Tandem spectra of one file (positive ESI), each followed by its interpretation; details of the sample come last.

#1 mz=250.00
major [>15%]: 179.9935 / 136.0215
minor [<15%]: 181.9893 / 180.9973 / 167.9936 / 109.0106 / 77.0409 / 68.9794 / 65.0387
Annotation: Reads as siloxane background ion. A better scan would help confirm this. Confidence 0.93. Observed at 887 s.

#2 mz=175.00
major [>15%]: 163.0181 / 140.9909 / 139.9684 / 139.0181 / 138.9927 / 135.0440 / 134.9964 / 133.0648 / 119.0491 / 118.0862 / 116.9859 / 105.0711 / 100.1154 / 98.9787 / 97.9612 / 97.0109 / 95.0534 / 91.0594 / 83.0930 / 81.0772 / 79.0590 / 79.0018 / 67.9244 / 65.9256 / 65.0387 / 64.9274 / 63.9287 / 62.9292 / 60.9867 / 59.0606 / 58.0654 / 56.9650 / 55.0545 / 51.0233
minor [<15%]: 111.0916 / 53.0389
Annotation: Reads as inorganic or metal-containing ion. A better scan would help confirm this. Confidence 0.78. Observed at 445 s.

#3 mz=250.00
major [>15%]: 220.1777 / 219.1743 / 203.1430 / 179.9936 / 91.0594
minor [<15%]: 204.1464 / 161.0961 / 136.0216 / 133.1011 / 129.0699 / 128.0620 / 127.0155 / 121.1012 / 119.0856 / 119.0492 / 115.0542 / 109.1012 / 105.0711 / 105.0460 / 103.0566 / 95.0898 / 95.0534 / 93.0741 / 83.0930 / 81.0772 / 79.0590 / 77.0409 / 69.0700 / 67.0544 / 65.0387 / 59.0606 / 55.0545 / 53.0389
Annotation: Reads as siloxane background ion. A better scan would help confirm this. Confidence 0.93. Observed at 881 s.

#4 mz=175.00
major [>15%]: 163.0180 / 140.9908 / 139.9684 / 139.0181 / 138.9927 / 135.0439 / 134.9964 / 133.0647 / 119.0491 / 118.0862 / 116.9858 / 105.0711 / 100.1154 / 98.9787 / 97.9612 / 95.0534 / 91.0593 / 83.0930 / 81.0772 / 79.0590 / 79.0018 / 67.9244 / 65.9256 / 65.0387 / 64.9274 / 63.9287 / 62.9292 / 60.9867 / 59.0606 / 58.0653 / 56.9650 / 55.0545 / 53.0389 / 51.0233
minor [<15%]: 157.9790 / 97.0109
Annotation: Reads as inorganic or metal-containing ion. A better scan would help confirm this. Confidence 0.78. Observed at 446 s.

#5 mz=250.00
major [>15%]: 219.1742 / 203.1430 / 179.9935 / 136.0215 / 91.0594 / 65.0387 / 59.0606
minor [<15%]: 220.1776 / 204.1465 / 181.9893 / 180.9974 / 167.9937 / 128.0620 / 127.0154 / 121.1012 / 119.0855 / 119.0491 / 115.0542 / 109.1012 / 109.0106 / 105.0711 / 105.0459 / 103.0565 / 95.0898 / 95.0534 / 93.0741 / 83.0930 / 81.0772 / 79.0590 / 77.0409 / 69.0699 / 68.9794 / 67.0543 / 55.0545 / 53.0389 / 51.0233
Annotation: Reads as siloxane background ion. A better scan would help confirm this. Confidence 0.93. Observed at 882 s.

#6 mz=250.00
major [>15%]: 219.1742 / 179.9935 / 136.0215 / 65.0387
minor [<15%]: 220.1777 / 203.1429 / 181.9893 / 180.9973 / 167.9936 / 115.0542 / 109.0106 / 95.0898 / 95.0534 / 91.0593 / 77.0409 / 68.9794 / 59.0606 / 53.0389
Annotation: Reads as siloxane background ion. A better scan would help confirm this. Confidence 0.93. Observed at 883 s.

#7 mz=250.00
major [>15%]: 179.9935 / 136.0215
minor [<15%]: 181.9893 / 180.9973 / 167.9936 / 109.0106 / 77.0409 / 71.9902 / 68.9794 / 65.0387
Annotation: Reads as siloxane background ion. A better scan would help confirm this. Confidence 0.93. Observed at 886 s.

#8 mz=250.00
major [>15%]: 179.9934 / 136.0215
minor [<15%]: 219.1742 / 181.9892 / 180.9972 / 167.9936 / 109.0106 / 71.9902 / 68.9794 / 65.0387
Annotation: Reads as siloxane background ion. A better scan would help confirm this. Confidence 0.93. Observed at 884 s.

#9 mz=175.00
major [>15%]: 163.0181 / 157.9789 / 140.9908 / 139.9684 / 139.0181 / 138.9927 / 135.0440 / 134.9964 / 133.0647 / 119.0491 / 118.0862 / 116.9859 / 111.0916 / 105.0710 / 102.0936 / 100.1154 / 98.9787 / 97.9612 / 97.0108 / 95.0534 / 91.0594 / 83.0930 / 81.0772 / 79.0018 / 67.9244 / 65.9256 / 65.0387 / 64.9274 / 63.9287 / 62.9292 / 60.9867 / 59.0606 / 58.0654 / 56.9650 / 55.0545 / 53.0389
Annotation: Reads as inorganic or metal-containing ion. A better scan would help confirm this. Confidence 0.78. Observed at 445 s.

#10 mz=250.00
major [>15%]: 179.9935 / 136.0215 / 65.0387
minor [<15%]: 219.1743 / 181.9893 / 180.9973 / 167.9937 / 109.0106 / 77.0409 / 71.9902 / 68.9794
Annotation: Reads as siloxane background ion. A better scan would help confirm this. Confidence 0.93. Observed at 884 s.

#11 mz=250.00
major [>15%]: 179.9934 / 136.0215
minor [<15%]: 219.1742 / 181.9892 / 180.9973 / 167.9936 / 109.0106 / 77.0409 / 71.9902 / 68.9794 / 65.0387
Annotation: Reads as siloxane background ion. A better scan would help confirm this. Confidence 0.93. Observed at 883 s.

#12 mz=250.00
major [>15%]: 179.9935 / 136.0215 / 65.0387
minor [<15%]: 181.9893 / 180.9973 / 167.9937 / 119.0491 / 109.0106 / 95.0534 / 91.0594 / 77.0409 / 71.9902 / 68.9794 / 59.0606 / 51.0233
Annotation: Reads as siloxane background ion. A better scan would help confirm this. Confidence 0.93. Observed at 889 s.

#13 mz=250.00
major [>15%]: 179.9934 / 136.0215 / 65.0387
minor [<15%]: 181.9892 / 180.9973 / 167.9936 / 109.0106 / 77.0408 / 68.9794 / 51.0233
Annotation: Reads as siloxane background ion. A better scan would help confirm this. Confidence 0.93. Observed at 885 s.

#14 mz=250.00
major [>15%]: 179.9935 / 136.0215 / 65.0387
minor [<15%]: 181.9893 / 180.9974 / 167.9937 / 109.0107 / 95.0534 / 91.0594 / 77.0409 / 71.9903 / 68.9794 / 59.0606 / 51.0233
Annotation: Reads as siloxane background ion. A better scan would help confirm this. Confidence 0.93. Observed at 888 s.

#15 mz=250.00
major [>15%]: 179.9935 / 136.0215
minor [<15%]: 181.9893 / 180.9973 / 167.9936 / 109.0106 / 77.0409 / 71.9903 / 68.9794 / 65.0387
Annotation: Reads as siloxane background ion. A better scan would help confirm this. Confidence 0.93. Observed at 887 s.

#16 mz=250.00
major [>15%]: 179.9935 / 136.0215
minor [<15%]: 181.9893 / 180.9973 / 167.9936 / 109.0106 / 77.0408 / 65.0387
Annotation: Reads as siloxane background ion. A better scan would help confirm this. Confidence 0.93. Observed at 886 s.

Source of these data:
Instrument: Q Exactive HF-X
Material: retention time index standard mix
Extract: water (water-soluble organic compounds)
Run type: standard
Study: MCOH LC-Orbitrap HRMS ESI+ WSOC Dataset
